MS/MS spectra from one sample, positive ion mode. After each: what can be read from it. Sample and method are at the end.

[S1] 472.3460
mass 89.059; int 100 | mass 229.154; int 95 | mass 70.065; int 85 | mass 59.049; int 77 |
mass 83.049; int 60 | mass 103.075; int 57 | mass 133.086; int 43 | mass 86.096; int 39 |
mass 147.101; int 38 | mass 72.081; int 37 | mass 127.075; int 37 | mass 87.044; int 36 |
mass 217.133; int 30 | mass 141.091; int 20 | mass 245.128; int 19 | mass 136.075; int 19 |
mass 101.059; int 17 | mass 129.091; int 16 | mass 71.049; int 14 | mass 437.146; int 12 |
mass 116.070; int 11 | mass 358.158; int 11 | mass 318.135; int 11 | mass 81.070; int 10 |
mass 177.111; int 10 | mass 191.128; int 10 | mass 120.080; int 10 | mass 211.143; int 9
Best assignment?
Tentative composition C22H50NO9+. The call may need more than this one scan. Retention time: 8.7 min.

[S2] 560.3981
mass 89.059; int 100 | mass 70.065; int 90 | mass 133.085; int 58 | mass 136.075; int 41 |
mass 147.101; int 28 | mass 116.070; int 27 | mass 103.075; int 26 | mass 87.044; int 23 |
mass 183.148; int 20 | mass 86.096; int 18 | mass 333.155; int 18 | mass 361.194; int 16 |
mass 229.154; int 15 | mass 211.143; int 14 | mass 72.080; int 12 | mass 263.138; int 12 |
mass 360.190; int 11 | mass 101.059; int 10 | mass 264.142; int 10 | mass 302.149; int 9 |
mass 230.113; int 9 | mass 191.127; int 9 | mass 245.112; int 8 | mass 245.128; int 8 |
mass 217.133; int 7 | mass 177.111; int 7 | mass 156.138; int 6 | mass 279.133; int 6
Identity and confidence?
Fragments with one fitting formula: 147.101 C7H15O3+, 136.075 C8H10NO+, 133.085 C6H13O3+, 116.070 C5H10NO2+, 103.075 C5H11O2+, 89.059 C4H9O2+, 87.044 C4H7O2+, 70.065 C4H8N+. Commonly read as 136.075 (tyrosine immonium), 133.085 (polyethylene glycol unit), 89.059 (polyethylene glycol unit), though other structures fit. No confident formula. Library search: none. Retention time: 8.8 min.

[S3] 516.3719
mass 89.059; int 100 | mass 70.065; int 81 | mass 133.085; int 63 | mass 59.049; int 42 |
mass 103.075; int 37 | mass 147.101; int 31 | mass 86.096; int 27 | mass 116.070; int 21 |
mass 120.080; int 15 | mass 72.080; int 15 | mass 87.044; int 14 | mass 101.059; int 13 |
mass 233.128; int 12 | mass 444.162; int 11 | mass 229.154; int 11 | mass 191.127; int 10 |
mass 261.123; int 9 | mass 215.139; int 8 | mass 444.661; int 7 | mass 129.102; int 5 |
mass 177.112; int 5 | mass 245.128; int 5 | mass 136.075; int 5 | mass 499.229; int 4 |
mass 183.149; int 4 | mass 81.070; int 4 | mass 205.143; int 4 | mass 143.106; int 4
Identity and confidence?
Tentative composition C24H54NO10+. Retention time: 8.8 min.

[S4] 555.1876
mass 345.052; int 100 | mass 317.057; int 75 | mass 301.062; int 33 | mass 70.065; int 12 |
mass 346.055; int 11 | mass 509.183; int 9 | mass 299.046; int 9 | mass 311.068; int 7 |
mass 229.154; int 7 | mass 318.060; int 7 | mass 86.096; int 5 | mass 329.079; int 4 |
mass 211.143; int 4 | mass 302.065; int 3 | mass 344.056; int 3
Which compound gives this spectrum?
Fragments with one fitting formula: 86.096 C5H12N+, 70.065 C4H8N+. No confident formula. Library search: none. Retention time: 8.9 min.

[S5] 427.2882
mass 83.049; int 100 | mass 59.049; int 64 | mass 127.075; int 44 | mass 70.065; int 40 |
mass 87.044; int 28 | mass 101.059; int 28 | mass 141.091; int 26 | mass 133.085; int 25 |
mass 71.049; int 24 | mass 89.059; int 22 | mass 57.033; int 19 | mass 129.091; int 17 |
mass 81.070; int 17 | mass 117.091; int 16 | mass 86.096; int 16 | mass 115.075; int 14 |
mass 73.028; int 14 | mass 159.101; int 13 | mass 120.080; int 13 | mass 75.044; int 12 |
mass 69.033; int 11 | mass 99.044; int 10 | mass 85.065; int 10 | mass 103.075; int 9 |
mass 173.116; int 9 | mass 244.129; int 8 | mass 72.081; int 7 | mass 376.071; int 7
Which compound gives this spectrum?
Fragments with one fitting formula: 141.091 C8H13O2+, 133.085 C6H13O3+, 127.075 C7H11O2+, 101.059 C5H9O2+, 87.044 C4H7O2+, 83.049 C5H7O+, 70.065 C4H8N+, 59.049 C3H7O+. Commonly read as 133.085 (polyethylene glycol unit), 70.065 (proline immonium), though other structures fit. No confident formula. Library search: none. Retention time: 8.9 min.

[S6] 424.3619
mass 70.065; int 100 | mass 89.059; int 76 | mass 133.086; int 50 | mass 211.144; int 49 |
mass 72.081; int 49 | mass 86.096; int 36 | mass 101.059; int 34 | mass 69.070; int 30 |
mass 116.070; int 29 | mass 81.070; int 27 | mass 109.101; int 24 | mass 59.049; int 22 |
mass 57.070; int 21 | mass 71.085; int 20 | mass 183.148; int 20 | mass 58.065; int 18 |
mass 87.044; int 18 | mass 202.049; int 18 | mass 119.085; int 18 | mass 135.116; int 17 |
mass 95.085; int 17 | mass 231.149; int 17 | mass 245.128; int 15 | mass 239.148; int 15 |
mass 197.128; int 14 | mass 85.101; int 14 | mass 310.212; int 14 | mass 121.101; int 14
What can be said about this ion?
Tentative composition C22H50NO6+. The call may need more than this one scan. Retention time: 9.0 min.

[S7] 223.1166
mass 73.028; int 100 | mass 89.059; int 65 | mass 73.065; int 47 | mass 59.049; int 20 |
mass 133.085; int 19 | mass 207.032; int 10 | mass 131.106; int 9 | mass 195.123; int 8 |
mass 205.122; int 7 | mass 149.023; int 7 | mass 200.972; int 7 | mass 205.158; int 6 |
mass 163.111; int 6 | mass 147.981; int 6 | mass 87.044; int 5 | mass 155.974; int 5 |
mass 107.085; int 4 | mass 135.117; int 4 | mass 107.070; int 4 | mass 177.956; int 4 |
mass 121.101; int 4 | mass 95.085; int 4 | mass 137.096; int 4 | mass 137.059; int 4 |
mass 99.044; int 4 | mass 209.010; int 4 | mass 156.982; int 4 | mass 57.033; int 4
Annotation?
[M+H]+ of C9H18O6; best candidate, uncertain: 2-[2-[2-(2-hydroxyethoxy)ethoxy]ethoxy]ethyl formate, O=COCCOCCOCCOCCO. Retention time: 9.0 min.
Structure candidates for C9H18O6 [M+H]+, most likely first: 2-[2-[2-(2-hydroxyethoxy)ethoxy]ethoxy]ethyl formate, O=COCCOCCOCCOCCO (50%); not listed (50%)

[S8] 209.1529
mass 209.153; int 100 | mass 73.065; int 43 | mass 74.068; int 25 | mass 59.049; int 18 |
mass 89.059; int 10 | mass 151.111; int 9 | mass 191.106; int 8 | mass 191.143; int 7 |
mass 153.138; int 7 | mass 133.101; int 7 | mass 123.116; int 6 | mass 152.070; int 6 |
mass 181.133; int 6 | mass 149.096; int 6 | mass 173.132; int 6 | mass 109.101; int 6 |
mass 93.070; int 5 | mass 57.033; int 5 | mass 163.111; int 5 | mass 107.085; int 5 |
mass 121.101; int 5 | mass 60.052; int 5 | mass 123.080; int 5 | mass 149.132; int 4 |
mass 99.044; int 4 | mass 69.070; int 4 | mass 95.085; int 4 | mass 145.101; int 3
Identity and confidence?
Neutral losses: H2O to 191.143, 2 H2O to 173.132, C2H6O to 163.111, C2H4O2 to 149.132. Ion C13H21O2+, likely [M+H]+ of C13H20O2; structure open. Retention time: 9.0 min.

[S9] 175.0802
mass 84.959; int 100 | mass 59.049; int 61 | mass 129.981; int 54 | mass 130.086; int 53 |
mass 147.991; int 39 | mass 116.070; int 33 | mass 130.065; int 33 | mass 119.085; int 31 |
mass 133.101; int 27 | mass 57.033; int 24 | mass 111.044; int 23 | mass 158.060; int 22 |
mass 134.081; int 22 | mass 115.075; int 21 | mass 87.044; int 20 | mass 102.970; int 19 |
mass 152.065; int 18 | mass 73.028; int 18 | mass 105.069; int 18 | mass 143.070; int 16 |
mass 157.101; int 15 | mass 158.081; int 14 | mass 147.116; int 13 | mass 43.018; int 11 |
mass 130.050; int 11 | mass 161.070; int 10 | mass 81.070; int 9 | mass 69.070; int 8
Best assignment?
Fragments with one fitting formula: 115.075 C6H11O2+, 87.044 C4H7O2+, 81.070 C6H9+, 73.028 C3H5O2+, 69.070 C5H9+, 59.049 C3H7O+, 57.033 C3H5O+, 43.018 C2H3O+. No confident formula. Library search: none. Retention time: 9.0 min.

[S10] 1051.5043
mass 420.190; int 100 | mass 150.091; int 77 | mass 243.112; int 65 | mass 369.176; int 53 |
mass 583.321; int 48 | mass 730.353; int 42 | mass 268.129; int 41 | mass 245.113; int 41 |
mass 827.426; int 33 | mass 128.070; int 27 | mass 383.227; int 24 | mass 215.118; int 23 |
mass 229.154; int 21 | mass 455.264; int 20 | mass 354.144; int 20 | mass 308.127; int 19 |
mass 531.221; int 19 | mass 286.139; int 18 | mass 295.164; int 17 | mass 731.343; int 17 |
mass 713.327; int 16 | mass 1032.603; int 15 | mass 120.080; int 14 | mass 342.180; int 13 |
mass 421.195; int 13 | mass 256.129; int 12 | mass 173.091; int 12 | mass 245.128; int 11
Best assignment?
Fragments with one fitting formula: 173.091 C7H13N2O3+, 150.091 C9H12NO+, 128.070 C6H10NO2+, 120.080 C8H10N+. No confident formula. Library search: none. Retention time: 9.0 min.

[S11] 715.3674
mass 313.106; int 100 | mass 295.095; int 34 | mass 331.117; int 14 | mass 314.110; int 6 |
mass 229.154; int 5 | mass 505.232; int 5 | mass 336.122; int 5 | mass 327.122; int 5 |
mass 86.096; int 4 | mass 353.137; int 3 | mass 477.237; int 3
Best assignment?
Candidate ion formulas, none certain: C40H51N4O8+, score 0.11. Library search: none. Retention time: 9.1 min.

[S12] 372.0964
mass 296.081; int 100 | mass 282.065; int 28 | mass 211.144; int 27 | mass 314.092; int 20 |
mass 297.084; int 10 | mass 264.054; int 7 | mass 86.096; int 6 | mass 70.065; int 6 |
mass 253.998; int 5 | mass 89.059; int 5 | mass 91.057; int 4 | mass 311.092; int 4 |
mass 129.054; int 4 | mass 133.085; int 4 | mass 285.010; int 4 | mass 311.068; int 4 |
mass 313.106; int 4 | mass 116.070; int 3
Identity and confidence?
Fragments with one fitting formula: 86.096 C5H12N+, 70.065 C4H8N+. No confident formula. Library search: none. Retention time: 9.1 min.

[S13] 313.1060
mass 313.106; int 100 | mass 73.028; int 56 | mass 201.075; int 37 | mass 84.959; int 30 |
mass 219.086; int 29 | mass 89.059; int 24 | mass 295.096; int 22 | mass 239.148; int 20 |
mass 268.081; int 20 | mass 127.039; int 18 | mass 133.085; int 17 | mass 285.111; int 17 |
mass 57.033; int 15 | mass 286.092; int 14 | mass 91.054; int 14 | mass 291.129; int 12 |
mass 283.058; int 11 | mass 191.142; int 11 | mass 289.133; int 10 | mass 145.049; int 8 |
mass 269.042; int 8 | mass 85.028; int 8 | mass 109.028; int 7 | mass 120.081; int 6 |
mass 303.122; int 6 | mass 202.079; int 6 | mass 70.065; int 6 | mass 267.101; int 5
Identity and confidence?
Neutral losses: H2O to 295.096, CO to 285.111. Fragments with one fitting formula: 145.049 C6H9O4+, 133.085 C6H13O3+, 127.039 C6H7O3+, 91.054 C7H7+, 89.059 C4H9O2+, 85.028 C4H5O2+, 73.028 C3H5O2+, 57.033 C3H5O+. Commonly read as 133.085 (polyethylene glycol unit), 91.054 (benzyl or tropylium), 89.059 (polyethylene glycol unit), though other structures fit. No confident formula. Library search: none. Retention time: 9.1 min.

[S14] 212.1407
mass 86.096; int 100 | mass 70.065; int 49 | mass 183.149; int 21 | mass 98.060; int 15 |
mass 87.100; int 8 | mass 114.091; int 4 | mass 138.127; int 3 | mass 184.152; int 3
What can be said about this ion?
Fragments with one fitting formula: 98.060 C5H8NO+, 86.096 C5H12N+, 70.065 C4H8N+. Commonly read as 86.096 (leucine or isoleucine immonium), 70.065 (proline immonium), though other structures fit. No confident formula. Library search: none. Retention time: 9.1 min.

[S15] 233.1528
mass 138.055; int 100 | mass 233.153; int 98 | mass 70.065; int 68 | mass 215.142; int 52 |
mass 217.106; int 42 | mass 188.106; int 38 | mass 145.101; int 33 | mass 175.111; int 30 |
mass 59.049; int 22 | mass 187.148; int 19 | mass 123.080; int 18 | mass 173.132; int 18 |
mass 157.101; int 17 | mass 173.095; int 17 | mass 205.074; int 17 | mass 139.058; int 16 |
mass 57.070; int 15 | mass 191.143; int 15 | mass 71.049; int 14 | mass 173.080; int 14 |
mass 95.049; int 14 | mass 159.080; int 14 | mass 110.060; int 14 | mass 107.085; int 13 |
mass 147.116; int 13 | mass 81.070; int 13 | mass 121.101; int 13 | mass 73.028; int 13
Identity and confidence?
Neutral losses: H2O to 215.142, C2H2O to 191.143, CH2O2 to 187.148, C2H4O2 to 173.132. Fragments with one fitting formula: 173.132 C13H17+, 157.101 C12H13+, 145.101 C11H13+, 123.080 C8H11O+, 71.049 C4H7O+, 70.065 C4H8N+, 59.049 C3H7O+, 57.070 C4H9+. Commonly read as 70.065 (proline immonium), though other structures fit. No confident formula. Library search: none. Retention time: 9.1 min.

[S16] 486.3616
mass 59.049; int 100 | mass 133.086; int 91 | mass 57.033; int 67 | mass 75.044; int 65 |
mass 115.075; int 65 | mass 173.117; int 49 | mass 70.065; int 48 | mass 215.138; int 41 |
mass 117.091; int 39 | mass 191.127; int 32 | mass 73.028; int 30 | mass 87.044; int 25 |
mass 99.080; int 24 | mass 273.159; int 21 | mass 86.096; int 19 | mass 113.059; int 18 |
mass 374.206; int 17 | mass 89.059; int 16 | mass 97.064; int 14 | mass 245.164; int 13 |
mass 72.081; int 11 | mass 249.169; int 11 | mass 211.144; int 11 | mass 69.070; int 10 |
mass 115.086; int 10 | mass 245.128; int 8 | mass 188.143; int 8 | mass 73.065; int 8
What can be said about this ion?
Tentative composition C23H52NO9+. The call may need more than this one scan. Retention time: 9.1 min.

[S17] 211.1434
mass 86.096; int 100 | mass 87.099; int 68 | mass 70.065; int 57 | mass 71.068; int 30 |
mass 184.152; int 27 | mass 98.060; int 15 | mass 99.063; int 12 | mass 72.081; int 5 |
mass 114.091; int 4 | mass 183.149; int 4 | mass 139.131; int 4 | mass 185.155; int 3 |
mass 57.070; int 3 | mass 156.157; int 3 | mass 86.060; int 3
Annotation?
Tentative composition C11H19N2O2+. Possibly formed in the source. Retention time: 9.1 min.

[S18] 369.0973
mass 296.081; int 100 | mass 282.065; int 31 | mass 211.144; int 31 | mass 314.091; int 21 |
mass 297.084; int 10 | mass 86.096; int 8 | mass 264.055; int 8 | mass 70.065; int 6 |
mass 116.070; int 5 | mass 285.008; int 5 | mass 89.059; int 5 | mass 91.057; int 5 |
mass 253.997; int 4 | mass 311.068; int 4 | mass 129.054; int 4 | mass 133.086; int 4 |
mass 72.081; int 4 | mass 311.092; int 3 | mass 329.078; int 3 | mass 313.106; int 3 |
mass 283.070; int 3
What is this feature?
Fragments with one fitting formula: 116.070 C5H10NO2+, 86.096 C5H12N+, 70.065 C4H8N+. No confident formula. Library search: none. Retention time: 9.1 min.

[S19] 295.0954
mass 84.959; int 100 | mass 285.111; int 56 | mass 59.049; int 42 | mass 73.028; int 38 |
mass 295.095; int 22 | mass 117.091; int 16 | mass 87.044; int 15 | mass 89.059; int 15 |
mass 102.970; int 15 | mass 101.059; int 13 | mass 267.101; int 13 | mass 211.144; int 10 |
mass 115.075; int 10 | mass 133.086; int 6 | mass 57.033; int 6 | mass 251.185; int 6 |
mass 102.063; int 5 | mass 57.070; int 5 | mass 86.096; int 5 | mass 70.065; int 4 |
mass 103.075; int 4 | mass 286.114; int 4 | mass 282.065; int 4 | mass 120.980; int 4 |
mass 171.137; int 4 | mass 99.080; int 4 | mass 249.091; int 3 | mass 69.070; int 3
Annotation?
Neutral losses: CO to 267.101. Fragments with one fitting formula: 133.086 C6H13O3+, 117.091 C6H13O2+, 115.075 C6H11O2+, 101.059 C5H9O2+, 89.059 C4H9O2+, 87.044 C4H7O2+, 73.028 C3H5O2+, 59.049 C3H7O+. No confident formula. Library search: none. Retention time: 9.1 min.

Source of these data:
Organism or sample type: Archangium primigenium
MS platform: Orbitrap Fusion
Method: Orbitrap Fusion
Study: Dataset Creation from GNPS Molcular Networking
Keywords: Archangium
Repository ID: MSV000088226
